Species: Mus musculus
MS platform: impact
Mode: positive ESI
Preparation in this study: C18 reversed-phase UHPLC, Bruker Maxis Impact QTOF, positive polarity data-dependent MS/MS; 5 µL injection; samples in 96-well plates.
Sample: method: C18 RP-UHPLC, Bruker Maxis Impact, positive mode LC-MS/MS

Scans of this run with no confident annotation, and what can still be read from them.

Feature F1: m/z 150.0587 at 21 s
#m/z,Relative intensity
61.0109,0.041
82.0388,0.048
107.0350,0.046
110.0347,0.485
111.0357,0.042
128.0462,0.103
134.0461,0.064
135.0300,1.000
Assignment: Best ion formula, uncertain: C5H12NO2S+. This scan alone may not settle the call. Some main peaks are unassigned, so the spectrum may be mixed.

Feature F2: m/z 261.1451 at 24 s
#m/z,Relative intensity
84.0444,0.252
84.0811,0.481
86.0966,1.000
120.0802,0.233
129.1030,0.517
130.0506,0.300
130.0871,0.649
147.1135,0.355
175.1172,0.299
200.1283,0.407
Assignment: C11H21N2O5+; most likely C11H20N2O5 as [M+H]+. No structure assigned. (p = 0.80).
Peaks:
- 200.1283: C10H18NO3+ (loss of CH3NO2)
- 130.0871: C6H12NO2+ (loss of C5H9NO3)
- 130.0506: C5H8NO3+ (loss of C6H13NO2)
- 86.0966: C5H12N+ (loss of C6H9NO5)
- 84.0811: C5H10N+ (loss of C6H11NO5)
- 84.0444: C4H6NO+ (loss of C7H15NO4)

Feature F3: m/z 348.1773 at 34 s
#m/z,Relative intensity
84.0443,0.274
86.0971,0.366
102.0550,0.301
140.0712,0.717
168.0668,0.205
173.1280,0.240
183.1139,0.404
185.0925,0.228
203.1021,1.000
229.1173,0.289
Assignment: C14H26N3O7+; most likely C14H25N3O7 as [M+H]+. No structure assigned. (p = 0.93).
Peaks:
- 185.0925: C8H13N2O3+ (loss of C6H13NO4)
- 183.1139: C9H15N2O2+ (loss of C5H11NO5)
- 168.0668: C8H10NO3+ (loss of C6H16N2O4)
- 140.0712: C7H10NO2+
- 102.0550: C4H8NO2+
- 86.0971: C5H12N+
- 84.0443: C4H6NO+
Chance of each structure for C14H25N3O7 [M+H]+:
- Thr-Glu-Val, CC(C)C(NC(=O)C(CCC(=O)O)NC(=O)C(N)C(C)O)C(=O)O: 46%
- Val-Glu-Thr, CC(C)C(N)C(=O)NC(CCC(=O)O)C(=O)NC(C(=O)O)C(C)O: 4%
- not listed: 50%

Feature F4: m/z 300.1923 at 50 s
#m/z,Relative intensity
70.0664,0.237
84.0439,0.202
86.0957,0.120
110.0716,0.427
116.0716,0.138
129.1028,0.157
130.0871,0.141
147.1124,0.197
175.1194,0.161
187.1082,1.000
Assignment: C14H26N3O4+; most likely C14H25N3O4 as [M+H]+. No structure assigned. (p = 0.74).
Peaks:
- 187.1082: C8H15N2O3+ (loss of C6H11NO)
- 130.0871: C6H12NO2+ (loss of C8H14N2O2)
- 116.0716: C5H10NO2+ (loss of C9H16N2O2)
- 110.0716: C5H8N3+ (loss of C9H18O4)
- 86.0957: C5H12N+
- 84.0439: C4H6NO+
- 70.0664: C4H8N+

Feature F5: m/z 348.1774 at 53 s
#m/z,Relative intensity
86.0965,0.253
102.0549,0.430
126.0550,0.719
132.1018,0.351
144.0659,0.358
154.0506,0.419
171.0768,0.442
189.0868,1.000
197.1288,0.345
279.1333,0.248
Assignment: [M+H]+ of C14H25N3O7; a weak lead is Ser-Glu-Ile, CCC(C)C(NC(=O)C(CCC(=O)O)NC(=O)C(N)CO)C(=O)O or something close to it. (p = 0.51).
Peaks:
- 197.1288: C10H17N2O2+ (loss of C4H9NO5)
- 189.0868: C7H13N2O4+ (loss of C7H13NO3)
- 171.0768: C7H11N2O3+ (loss of C7H15NO4)
- 154.0506: C7H8NO3+ (loss of C7H18N2O4)
- 144.0659: C6H10NO3+
- 132.1018: C6H14NO2+
- 126.0550: C6H8NO2+
- 102.0549: C4H8NO2+
- 86.0965: C5H12N+
Chance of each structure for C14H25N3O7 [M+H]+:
- Ser-Glu-Leu, CC(C)CC(NC(=O)C(CCC(=O)O)NC(=O)C(N)CO)C(=O)O: 12%
- Ser-Glu-Ile, CCC(C)C(NC(=O)C(CCC(=O)O)NC(=O)C(N)CO)C(=O)O: 10%
- not listed: 78%

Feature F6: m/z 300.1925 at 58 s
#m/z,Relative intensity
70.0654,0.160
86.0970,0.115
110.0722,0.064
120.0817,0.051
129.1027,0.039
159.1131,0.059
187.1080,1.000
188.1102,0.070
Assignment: C14H26N3O4+; most likely C14H25N3O4 as [M+H]+. No structure assigned. (p = 0.96).
Peaks:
- 187.1080: C8H15N2O3+ (loss of C6H11NO)
- 159.1131: C7H15N2O2+ (loss of C7H11NO2)
- 110.0722: C5H8N3+ (loss of C9H18O4)
- 86.0970: C5H12N+
- 70.0654: C4H8N+
Chance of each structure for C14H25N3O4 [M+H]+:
- Ile-Pro-Ala, CCC(C)C(N)C(=O)N1CCCC1C(=O)NC(C)C(=O)O: 16%
- Leu-Pro-Ala, CC(C)CC(N)C(=O)N1CCCC1C(=O)NC(C)C(=O)O: 11%
- not listed: 73%

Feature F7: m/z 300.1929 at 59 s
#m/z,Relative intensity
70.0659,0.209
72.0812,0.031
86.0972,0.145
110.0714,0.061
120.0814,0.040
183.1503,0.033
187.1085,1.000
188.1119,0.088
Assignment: C14H26N3O4+; most likely C14H25N3O4 as [M+H]+. No structure assigned. (p = 0.97).
Peaks:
- 187.1085: C8H15N2O3+ (loss of C6H11NO)
- 110.0714: C5H8N3+ (loss of C9H18O4)
- 86.0972: C5H12N+
- 70.0659: C4H8N+
Chance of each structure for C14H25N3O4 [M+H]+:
- Ile-Pro-Ala, CCC(C)C(N)C(=O)N1CCCC1C(=O)NC(C)C(=O)O: 16%
- Leu-Pro-Ala, CC(C)CC(N)C(=O)N1CCCC1C(=O)NC(C)C(=O)O: 11%
- not listed: 73%

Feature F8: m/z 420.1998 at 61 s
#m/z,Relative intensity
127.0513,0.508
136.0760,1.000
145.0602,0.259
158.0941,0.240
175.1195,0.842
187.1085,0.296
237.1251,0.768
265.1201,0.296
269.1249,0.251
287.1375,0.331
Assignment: No annotation.

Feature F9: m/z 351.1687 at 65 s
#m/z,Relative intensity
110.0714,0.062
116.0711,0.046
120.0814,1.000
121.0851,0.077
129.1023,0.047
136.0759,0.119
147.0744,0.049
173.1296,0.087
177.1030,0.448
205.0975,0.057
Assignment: C16H23N4O5+; most likely C16H22N4O5 as [M+H]+. No structure assigned. (p = 0.71).
Peaks:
- 205.0975: C11H13N2O2+ (loss of C5H10N2O3)
- 177.1030: C10H13N2O+ (loss of C6H10N2O4)
- 173.1296: C8H17N2O2+ (loss of C8H6N2O3)
- 116.0711: C5H10NO2+
- 110.0714: C5H8N3+
Chance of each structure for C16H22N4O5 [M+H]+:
- CC(NC(=O)C(Cc1ccccc1)NC(=O)CN)C(=O)NCC(=O)O (in silico): 9%
- Gly-Phe-Gln, NCC(=O)NC(Cc1ccccc1)C(=O)NC(CCC(N)=O)C(=O)O: 8%
- not listed: 83%

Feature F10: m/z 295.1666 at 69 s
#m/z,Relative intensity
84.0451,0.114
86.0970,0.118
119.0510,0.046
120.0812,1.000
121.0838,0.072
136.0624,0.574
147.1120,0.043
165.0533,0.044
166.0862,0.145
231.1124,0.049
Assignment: C15H23N2O4+; most likely C15H22N2O4 as [M+H]+. No structure assigned. Likely class: Carboxylic acids and derivatives. (p = 0.80).
Peaks:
- 166.0862: C9H12NO2+ (loss of C6H11NO2)
- 136.0624: C4H10NO4+ (loss of C11H13N)
- 119.0510: C8H7O+ (loss of C7H16N2O3)
- 86.0970: C5H12N+
- 84.0451: C4H6NO+
Chance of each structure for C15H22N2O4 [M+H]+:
- H-Leu-Tyr-OH, CC(C)CC(N)C(=O)NC(Cc1ccc(O)cc1)C(=O)O: 12%
- Ile-Tyr, CCC(C)C(N)C(=O)NC(Cc1ccc(O)cc1)C(=O)O: 3%
- not listed: 85%

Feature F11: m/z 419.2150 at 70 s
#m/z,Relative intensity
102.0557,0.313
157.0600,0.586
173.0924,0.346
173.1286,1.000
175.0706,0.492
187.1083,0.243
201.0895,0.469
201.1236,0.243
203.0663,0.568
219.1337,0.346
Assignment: C17H31N4O8+; most likely C17H30N4O8 as [M+H]+. No structure assigned. This scan alone may not settle the call. (p = 0.90).
Peaks:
- 219.1337: C9H19N2O4+
- 203.0663: C7H11N2O5+
- 201.1236: C9H17N2O3+
- 201.0895: C8H13N2O4+
- 187.1083: C8H15N2O3+
- 173.1286: C8H17N2O2+
- 173.0924: C7H13N2O3+
- 102.0557: C4H8NO2+

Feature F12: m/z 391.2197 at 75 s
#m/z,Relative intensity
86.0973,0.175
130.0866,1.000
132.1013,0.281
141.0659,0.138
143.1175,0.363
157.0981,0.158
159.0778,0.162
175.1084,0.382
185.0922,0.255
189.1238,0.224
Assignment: Best ion formula, uncertain: C16H31N4O7+. (p = 0.66).
Peaks:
- 189.1238: C8H17N2O3+
- 185.0922: C8H13N2O3+
- 159.0778: C6H11N2O3+
- 157.0981: C7H13N2O2+
- 141.0659: C6H9N2O2+
- 130.0866: C6H12NO2+
- 86.0973: C5H12N+
Chance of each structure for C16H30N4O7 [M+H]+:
- CC(C)CC(NC(=O)CNC(=O)C(NC(=O)C(N)C(C)O)C(C)O)C(=O)O (in silico): 8%
- CCC(C)C(NC(=O)CNC(=O)C(NC(=O)C(N)C(C)O)C(C)O)C(=O)O (in silico): 5%
- not listed: 87%

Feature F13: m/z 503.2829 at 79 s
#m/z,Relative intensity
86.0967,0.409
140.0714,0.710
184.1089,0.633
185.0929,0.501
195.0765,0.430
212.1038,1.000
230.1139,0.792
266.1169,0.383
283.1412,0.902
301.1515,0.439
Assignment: C21H39N6O8+; most likely C21H38N6O8 as [M+H]+. No structure assigned. (p = 0.87).
Peaks:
- 301.1515: C12H21N4O5+
- 212.1038: C9H14N3O3+
- 185.0929: C8H13N2O3+
- 184.1089: C8H14N3O2+
- 140.0714: C7H10NO2+
- 86.0967: C5H12N+
Chance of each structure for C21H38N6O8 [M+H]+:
- CC(C)CC(NC(=O)C(C)NC(=O)C(NC(=O)C(N)CCC(N)=O)C(C)O)C(=O)NC(C)C(=O)O (in silico): 13%
- not listed: 87%

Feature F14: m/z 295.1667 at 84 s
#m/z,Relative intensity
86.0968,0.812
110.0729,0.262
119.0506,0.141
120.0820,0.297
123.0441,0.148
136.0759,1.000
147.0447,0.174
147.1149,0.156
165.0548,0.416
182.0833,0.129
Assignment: [M+H]+ of C15H22N2O4; a weak lead is H-Leu-Tyr-OH, CC(C)CC(N)C(=O)NC(Cc1ccc(O)cc1)C(=O)O or something close to it. (p = 0.56).
Peaks:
- 182.0833: C9H12NO3+ (loss of C6H11NO)
- 165.0548: C9H9O3+ (loss of C6H14N2O)
- 147.0447: C9H7O2+ (loss of C6H16N2O2)
- 123.0441: C7H7O2+ (loss of C8H16N2O2)
- 119.0506: C8H7O+ (loss of C7H16N2O3)
- 86.0968: C5H12N+
Chance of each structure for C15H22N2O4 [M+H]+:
- H-Leu-Tyr-OH, CC(C)CC(N)C(=O)NC(Cc1ccc(O)cc1)C(=O)O: 56%
- Ile-Tyr, CCC(C)C(N)C(=O)NC(Cc1ccc(O)cc1)C(=O)O: 9%
- not listed: 35%

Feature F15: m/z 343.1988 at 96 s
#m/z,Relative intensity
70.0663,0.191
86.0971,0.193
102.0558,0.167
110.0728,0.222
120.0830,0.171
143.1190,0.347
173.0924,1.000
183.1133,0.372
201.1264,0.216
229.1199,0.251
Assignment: C15H27N4O5+; most likely C15H26N4O5 as [M+H]+. No structure assigned. This scan alone may not settle the call. (p = 0.81).
Peaks:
- 229.1199: C10H17N2O4+ (loss of C5H10N2O)
- 183.1133: C9H15N2O2+ (loss of C6H12N2O3)
- 173.0924: C7H13N2O3+ (loss of C8H14N2O2)
- 143.1190: C7H15N2O+
- 110.0728: C5H8N3+
- 102.0558: C4H8NO2+
- 86.0971: C5H12N+
- 70.0663: C4H8N+
